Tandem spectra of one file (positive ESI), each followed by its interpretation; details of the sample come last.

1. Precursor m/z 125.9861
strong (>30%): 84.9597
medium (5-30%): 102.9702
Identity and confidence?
Probably not a sample metabolite as such: calcium adduct ion, CaC3H4NO2+. Elutes at 7.2 min.

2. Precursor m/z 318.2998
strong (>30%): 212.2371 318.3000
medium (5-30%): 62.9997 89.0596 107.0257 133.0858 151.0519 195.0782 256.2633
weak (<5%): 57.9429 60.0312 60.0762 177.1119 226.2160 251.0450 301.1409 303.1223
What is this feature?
Ion formula probably C18H40NO3+. Elutes at 1.0 min.
Peak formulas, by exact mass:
- 318.3000 = precursor
- 256.2633 = C16H34NO+ (loss of C2H6O2)
- 212.2371 = C14H30N+

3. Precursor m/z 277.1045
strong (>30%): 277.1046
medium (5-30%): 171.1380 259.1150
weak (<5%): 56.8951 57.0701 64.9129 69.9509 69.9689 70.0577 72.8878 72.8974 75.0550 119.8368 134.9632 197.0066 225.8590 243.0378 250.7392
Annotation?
The ion is C10H22KO6+. Another ion of the same compound would help confirm this. Elutes at 1.4 min.

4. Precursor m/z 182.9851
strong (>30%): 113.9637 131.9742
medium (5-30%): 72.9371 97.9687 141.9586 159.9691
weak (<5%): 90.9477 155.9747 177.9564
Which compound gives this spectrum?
Likely inorganic or metal-containing ion. Elutes at 0.5 min.

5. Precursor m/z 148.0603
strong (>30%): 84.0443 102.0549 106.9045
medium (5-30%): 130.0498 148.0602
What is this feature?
Losses from the precursor: H2O to 130.0498, CH2O2 to 102.0549, CH2O2 + H2O to 84.0443. Small ions: 130.0498 C5H8NO3+, 102.0549 C4H8NO2+, 84.0443 C4H6NO+. Commonly read as 84.0443 (glutamate or glutamine fragment), though other structures fit. Elutes at 6.1 min.

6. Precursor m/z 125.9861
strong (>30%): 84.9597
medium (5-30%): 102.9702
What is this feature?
Probably not a sample metabolite as such: calcium adduct ion, CaC3H4NO2+. Elutes at 7.0 min.

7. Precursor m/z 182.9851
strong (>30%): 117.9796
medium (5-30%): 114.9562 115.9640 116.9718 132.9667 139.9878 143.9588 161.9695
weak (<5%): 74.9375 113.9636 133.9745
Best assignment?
Likely inorganic or metal-containing ion. Elutes at 0.1 min.

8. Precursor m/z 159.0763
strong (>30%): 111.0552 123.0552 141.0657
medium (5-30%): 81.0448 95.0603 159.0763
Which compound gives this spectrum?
Likely 1-(1H-imidazol-4-yl)propane-1,2,3-triol, OCC(O)C(O)c1c[nH]cn1 (C6H10N2O3, [M+H]+). Elutes at 4.1 min.
Structure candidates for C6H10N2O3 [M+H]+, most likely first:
- 1-(1H-imidazol-4-yl)propane-1,2,3-triol, OCC(O)C(O)c1c[nH]cn1 (0.75)
- something else (0.25)
Peak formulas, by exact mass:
- 159.0763 = precursor
- 141.0657 = C6H9N2O2+ (loss of H2O)
- 123.0552 = C6H7N2O+ (loss of 2 H2O)
- 111.0552 = C5H7N2O+ (loss of CH4O2)
- 95.0603 = C5H7N2+ (loss of CH2O2 + H2O)
- 81.0448 = C4H5N2+ (loss of C2H6O3)

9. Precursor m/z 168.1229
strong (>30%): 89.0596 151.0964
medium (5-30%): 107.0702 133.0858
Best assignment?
Likely Triethylene glycol, OCCOCCOCCO (C6H14O4, [M+NH4]+). Elutes at 1.4 min.
Structure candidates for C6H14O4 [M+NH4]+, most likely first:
- Triethylene glycol, OCCOCCOCCO (0.81)
- something else (0.19)
Peak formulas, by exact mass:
- 151.0964 = C6H15O4+ (loss of NH3)
- 133.0858 = C6H13O3+ (loss of H2O + NH3)
- 107.0702 = C4H11O3+ (*OCCOCCO)
- 89.0596 = C4H9O2+ (*CCOCCO)

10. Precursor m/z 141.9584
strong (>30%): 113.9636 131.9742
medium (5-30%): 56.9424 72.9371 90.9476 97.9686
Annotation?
Likely inorganic or metal-containing ion. Elutes at 0.3 min.

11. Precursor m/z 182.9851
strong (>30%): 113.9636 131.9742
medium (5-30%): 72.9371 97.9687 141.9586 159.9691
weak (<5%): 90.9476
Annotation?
Likely inorganic or metal-containing ion. Elutes at 0.3 min.

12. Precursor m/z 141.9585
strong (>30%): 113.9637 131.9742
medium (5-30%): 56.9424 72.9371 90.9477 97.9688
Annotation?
Likely inorganic or metal-containing ion. Elutes at 0.1 min.

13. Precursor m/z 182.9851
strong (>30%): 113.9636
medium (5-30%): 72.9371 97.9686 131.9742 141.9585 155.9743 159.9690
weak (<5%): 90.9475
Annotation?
Likely inorganic or metal-containing ion. Elutes at 0.6 min.

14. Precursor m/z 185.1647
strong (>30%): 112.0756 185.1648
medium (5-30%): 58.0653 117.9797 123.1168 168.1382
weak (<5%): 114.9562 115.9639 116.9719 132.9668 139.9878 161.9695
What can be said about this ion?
The ion is C10H21N2O+. This scan alone may not settle the call. Elutes at 1.9 min.
Peak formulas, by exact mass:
- 185.1648 = precursor
- 168.1382 = C10H18NO+ (loss of NH3)
- 123.1168 = C9H15+ (loss of CH6N2O)
- 112.0756 = C6H10NO+ (loss of C4H11N)
- 58.0653 = C3H8N+

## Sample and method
Organism: Komagataella phaffii
Mass spectrometer: Q Exactive HF
Study design: Untargeted LC-MS/MS HILIC metabolomics of the yeast Komagataella phaffii. Two data-dependent acquisition runs in positive mode, with no experimental groups to compare.
Method: HILIC BEH Amide, positive mode, DDA, Q Exactive HF
Data set: Komagataella phaffii metabolites BEH Amide 50mM HCOONH4
